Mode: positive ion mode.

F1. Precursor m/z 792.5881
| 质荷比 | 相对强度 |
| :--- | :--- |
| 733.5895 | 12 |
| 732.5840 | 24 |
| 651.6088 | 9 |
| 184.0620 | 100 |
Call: Tentative composition C46H83NO7P+. Retention 19.5 min.

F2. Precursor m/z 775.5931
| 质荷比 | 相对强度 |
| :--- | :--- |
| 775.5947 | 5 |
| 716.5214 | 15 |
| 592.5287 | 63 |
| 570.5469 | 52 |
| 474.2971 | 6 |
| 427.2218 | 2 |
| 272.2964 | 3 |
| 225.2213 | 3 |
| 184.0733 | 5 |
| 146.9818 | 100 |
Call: Tentative composition C42H84N2O8P+. This scan alone may not settle the call. Retention 19.5 min.

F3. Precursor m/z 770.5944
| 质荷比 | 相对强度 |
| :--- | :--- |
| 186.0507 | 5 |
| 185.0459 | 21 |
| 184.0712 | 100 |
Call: Tentative composition C44H83NO7P+. What was isolated is the M+2 isotope of that ion. Retention 20.1 min.

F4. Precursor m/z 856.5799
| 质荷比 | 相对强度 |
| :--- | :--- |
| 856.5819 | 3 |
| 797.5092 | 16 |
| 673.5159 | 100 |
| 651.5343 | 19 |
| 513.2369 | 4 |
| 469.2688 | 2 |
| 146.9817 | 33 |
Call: Fragments: 797.5092 C45H75NaO8P+, 513.2369 C27H39NaO6P+, 146.9817 C2H5NaO4P+. Tentatively the lipid PC 40:6 (C48H84NO8P, [M+Na]+). Retention 20.3 min.

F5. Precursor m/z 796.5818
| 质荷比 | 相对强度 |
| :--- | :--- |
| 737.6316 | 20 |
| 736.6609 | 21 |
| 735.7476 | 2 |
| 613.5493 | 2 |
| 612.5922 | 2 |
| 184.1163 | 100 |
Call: Composition C45H83NO8P+; not identified further. This scan alone may not settle the call. Some main peaks are unassigned, so the spectrum may be mixed. Retention 19.7 min.

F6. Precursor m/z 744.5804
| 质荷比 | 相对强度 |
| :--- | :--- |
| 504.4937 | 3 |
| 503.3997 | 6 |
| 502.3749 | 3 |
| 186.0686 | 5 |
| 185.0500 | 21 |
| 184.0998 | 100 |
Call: Tentative composition C42H81NO7P+. What was isolated is the M+2 isotope of that ion. Retention 20.0 min.

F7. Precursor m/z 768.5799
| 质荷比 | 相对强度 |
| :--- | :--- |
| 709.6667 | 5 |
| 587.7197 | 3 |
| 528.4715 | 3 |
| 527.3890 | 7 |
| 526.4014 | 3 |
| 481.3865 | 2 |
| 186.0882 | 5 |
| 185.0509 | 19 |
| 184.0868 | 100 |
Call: Tentative composition C44H81NO7P+. What was isolated is the M+2 isotope of that ion. Retention 19.8 min.

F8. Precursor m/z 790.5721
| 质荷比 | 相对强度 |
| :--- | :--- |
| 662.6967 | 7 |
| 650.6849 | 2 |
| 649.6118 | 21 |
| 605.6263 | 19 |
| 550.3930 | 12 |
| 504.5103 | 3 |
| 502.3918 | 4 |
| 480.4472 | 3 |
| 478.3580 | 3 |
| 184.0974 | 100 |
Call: Ion C46H81NO7P+, likely [M+H]+ of C46H80NO7P; structure open. This scan alone may not settle the call. Retention 19.2 min.

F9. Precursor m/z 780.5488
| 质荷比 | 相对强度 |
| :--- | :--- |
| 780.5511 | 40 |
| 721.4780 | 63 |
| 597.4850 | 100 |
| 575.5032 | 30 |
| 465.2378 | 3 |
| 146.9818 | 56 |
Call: Peaks explained: 721.4780 C39H71NaO8P+, 146.9818 C2H5NaO4P+. Ion C42H80NNaO8P+, likely [M+Na]+ of C42H80NO8P; structure open. Likely class: Glycerophospholipids. Retention 18.9 min.

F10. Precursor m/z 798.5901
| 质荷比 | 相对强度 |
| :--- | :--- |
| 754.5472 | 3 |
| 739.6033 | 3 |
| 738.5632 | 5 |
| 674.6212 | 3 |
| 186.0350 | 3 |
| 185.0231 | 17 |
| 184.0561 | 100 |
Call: Tentative composition C45H83NO8P+. What was isolated is the M+2 isotope of that ion. Retention 19.8 min.

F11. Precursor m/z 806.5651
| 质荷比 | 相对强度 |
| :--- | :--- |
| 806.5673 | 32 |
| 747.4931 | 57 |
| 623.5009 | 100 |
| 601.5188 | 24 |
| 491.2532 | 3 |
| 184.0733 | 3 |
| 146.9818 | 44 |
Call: Main product ions: 747.4931 C41H73NaO8P+, 601.5188 C39H69O4+, 146.9818 C2H5NaO4P+. Probably PC 36:3, C44H82NO8P, as [M+Na]+. Retention 19.6 min.

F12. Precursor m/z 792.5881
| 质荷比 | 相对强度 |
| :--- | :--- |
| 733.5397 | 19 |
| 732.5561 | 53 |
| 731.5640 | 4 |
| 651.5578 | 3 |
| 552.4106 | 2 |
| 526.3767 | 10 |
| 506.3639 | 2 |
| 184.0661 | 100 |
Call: Tentative composition C46H83NO7P+. This scan alone may not settle the call. Retention 19.9 min.

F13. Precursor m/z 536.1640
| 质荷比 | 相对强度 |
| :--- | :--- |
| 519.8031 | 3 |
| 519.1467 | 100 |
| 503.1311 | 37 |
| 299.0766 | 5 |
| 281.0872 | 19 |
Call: Reads as siloxane background ion. This scan alone may not settle the call. Retention 18.7 min.

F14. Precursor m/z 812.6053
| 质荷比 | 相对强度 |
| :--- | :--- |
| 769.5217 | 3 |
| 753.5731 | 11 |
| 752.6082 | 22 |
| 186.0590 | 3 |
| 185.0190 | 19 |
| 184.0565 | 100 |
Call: Tentative composition C46H85NO8P+. What was isolated is the M+2 isotope of that ion. Retention 20.0 min.

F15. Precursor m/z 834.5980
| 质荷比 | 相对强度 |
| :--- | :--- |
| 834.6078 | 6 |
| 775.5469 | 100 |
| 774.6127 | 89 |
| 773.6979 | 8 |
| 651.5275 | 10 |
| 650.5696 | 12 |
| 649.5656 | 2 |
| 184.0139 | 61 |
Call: Tentative composition C48H85NO8P+. This scan alone may not settle the call. Retention 19.8 min.

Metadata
Instrument: LTQ Velos ETD
Sample: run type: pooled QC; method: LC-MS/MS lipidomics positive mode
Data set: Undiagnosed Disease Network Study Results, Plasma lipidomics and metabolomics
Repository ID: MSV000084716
